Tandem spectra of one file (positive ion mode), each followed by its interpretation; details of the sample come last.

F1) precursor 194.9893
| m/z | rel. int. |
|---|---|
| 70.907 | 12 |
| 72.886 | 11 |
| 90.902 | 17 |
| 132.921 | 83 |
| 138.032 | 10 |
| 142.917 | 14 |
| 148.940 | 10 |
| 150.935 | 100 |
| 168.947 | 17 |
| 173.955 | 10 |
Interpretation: Likely inorganic or metal-containing ion. Confidence 0.80. Retention 0.1 min.

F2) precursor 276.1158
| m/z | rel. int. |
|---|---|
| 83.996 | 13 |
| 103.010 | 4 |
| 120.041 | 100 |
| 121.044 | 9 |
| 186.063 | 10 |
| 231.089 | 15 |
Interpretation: Formula: undetermined. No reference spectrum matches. Retention 1.6 min.

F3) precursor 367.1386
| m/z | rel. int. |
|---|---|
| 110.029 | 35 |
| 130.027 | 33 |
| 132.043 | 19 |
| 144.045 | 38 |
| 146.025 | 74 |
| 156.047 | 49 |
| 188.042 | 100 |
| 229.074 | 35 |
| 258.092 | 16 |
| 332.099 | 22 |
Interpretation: Precursor loses H2O + NH3 to 332.099. Formula: undetermined. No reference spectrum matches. Retention 1.0 min.

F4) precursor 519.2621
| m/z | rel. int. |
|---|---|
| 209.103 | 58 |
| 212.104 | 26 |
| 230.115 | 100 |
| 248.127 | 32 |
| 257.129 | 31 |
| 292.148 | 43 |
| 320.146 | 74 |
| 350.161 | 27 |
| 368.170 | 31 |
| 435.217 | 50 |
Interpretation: Formula: undetermined. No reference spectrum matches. Retention 1.4 min.

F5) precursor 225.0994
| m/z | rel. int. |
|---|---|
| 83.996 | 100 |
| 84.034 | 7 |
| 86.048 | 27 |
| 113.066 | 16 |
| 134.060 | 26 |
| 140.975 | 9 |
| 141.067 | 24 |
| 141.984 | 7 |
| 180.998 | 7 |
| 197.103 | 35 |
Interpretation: Precursor loses CO to 197.103. Candidate ion formulas, none certain: C9H13N4O3+ (score 0.44, explains 51%). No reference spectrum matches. Retention 1.5 min.

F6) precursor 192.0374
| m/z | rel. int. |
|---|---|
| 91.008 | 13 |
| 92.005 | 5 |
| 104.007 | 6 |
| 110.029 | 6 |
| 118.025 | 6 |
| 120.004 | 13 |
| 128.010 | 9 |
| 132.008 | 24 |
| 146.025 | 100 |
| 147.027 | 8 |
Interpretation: Reads as calcium adduct ion (CaC5H14NO2S+). Confidence 0.53. Retention 0.5 min.

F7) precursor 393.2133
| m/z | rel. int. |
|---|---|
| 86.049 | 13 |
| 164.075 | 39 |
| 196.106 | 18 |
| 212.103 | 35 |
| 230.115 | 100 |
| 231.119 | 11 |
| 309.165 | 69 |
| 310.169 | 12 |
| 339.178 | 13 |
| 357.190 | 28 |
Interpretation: Precursor loses 2 H2O to 357.190, 3 H2O to 339.178. Formula: undetermined. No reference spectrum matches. Retention 1.0 min.

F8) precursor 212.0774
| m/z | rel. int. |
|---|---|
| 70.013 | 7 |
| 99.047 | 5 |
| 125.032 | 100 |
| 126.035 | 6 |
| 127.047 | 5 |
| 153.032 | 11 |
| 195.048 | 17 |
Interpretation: Formula: undetermined. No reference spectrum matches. Retention 0.4 min.

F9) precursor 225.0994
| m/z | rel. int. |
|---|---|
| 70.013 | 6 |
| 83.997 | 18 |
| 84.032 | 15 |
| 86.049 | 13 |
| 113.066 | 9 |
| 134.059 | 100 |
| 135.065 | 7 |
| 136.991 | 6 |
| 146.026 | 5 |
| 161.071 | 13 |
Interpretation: Candidate ion formulas, none certain: C9H13N4O3+ (score 0.25, explains 52%). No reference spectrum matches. Retention 1.4 min.

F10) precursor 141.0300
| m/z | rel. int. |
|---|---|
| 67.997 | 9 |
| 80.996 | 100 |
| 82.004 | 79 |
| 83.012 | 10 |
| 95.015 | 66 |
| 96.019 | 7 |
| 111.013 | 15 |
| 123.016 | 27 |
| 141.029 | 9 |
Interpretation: Ion C5H5N2O3+, likely [M+H]+ of C5H4N2O3; structure open. Confidence 0.80. Retention 0.3 min.
Peak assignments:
  m/z 80.996 C4HO2+
  m/z 83.012 C4H3O2+
  m/z 141.029 C5H5N2O3+ precursor

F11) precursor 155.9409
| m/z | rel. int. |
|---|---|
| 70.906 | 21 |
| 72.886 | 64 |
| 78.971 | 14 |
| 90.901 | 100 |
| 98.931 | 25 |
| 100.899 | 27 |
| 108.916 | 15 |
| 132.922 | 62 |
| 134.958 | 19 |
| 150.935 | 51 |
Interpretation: Likely inorganic or metal-containing ion. Confidence 0.80. Retention 0.1 min.

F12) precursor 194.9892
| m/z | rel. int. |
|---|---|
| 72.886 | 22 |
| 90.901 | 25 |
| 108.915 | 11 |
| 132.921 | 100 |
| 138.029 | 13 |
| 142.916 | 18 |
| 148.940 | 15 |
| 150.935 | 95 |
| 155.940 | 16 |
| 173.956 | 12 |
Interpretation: Likely inorganic or metal-containing ion. Confidence 0.80. Retention 1.7 min.

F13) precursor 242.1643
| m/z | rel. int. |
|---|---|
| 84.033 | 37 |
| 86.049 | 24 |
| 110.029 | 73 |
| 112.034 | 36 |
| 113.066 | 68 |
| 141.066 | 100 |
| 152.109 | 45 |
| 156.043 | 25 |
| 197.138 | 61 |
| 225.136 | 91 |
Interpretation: Precursor loses NH3 to 225.136. Formula: undetermined. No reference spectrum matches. Retention 0.9 min.

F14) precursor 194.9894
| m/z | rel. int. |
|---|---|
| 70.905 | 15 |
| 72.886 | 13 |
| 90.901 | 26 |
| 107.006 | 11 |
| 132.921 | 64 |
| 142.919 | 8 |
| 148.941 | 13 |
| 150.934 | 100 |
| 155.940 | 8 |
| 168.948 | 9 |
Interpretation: Likely inorganic or metal-containing ion. Confidence 0.80. Retention 1.8 min.

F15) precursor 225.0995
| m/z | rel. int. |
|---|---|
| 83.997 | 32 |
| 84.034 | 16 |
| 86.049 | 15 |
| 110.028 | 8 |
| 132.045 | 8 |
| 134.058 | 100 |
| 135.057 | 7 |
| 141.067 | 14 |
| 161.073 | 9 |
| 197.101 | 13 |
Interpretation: Candidate ion formulas, none certain: C9H13N4O3+ (score 0.09, explains 44%). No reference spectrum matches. Retention 1.4 min.

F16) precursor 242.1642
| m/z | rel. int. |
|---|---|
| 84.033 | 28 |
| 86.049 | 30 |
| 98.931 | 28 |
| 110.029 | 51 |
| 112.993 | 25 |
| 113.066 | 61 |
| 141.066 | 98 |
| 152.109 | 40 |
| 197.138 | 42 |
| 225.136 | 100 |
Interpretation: Precursor loses NH3 to 225.136. Formula: undetermined. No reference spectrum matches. Retention 1.0 min.

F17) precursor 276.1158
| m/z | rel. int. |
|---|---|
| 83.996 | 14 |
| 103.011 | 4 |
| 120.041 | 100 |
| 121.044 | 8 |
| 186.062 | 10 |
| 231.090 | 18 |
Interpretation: Formula: undetermined. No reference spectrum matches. Retention 1.6 min.

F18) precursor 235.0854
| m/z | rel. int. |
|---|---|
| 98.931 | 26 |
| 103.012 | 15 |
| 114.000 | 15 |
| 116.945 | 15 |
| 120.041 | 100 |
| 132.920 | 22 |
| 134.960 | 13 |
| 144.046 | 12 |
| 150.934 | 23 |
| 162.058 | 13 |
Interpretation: Candidate ion formulas, none certain: C8H16N2O4P+ (score 0.11, explains 19%). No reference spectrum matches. Retention 1.7 min.

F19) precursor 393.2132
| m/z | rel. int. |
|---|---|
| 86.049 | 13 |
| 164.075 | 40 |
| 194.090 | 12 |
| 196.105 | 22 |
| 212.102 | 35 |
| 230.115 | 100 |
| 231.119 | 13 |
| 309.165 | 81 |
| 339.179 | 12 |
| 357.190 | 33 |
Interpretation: Precursor loses 2 H2O to 357.190, 3 H2O to 339.179. Formula: undetermined. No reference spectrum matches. Retention 1.0 min.

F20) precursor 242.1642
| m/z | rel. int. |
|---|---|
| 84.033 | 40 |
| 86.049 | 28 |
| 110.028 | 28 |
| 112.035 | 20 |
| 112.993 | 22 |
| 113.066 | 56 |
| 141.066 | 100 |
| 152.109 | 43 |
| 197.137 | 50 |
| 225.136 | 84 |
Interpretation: Precursor loses NH3 to 225.136. Formula: undetermined. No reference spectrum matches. Retention 0.8 min.

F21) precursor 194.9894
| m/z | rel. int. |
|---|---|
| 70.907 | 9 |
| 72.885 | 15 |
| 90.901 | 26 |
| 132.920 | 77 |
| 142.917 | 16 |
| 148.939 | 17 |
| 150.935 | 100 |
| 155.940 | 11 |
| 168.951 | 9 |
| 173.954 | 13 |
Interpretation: Likely inorganic or metal-containing ion. Confidence 0.80. Retention 1.7 min.

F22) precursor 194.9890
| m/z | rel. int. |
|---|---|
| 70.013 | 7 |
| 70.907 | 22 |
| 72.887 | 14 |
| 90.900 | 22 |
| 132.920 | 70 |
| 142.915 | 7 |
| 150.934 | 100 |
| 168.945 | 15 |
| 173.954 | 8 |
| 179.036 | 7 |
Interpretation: Likely inorganic or metal-containing ion. Confidence 0.80. Retention 1.5 min.

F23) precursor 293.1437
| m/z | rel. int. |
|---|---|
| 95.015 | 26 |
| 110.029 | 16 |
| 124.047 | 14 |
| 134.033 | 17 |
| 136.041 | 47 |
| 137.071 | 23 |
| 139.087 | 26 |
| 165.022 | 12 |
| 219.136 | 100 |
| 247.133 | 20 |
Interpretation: Candidate ion formulas, none certain: C14H21N4OS+ (score 0.08, explains 65%). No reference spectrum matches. Retention 1.3 min.

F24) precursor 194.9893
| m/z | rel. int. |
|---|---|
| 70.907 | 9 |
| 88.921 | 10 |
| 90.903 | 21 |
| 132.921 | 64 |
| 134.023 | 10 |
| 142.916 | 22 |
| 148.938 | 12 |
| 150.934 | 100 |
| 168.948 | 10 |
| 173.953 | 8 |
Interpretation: Likely inorganic or metal-containing ion. Confidence 0.80. Retention 1.8 min.

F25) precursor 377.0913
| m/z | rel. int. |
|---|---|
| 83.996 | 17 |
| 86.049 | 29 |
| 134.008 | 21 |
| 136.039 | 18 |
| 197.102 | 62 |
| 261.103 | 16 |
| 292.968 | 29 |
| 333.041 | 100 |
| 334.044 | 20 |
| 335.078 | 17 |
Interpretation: Precursor loses C2H2O to 335.078. Formula: undetermined. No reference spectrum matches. Retention 1.9 min.

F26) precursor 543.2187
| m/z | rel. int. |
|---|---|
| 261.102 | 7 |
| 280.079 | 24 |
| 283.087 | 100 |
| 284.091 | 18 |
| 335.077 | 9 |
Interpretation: Candidate ion formulas, none certain: C28H35N2O7S+ (score 0.11, explains 95%). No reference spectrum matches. Retention 2.0 min.

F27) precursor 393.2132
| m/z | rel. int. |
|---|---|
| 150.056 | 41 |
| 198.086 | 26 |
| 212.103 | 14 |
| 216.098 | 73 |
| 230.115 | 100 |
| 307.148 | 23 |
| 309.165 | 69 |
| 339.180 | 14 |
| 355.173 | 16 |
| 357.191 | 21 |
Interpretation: Precursor loses 2 H2O to 357.191, 3 H2O to 339.180. Formula: undetermined. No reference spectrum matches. Retention 1.7 min.

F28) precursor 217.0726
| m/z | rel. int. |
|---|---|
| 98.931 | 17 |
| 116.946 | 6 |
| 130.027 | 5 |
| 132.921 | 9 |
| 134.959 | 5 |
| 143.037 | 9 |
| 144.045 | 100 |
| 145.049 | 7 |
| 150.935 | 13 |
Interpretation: Candidate ion formulas, none certain: C10H9N4O2+ (score 0.10, explains 33%). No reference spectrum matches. Retention 1.5 min.

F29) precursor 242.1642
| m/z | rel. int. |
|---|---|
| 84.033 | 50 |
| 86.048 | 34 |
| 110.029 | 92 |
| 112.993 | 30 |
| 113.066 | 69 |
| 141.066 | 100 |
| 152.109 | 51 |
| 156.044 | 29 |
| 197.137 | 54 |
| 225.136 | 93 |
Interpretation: Precursor loses NH3 to 225.136. Formula: undetermined. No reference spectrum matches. Retention 0.9 min.

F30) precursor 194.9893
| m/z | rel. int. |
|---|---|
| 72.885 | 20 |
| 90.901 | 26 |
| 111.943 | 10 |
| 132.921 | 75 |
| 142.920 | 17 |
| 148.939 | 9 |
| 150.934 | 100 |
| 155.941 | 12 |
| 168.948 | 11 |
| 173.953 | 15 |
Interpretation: Likely inorganic or metal-containing ion. Confidence 0.80. Retention 0.1 min.

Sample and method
Organism or sample type: Photobacterium galatheae
MS platform: impact HD
Study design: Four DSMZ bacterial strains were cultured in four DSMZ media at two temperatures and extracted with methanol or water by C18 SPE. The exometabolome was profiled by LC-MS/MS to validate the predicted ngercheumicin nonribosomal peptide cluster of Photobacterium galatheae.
Sample metadata: extract: methanol; medium: DSMZ medium 535; strain: DSM 100496; setting: growth temperature 28 C
Dataset: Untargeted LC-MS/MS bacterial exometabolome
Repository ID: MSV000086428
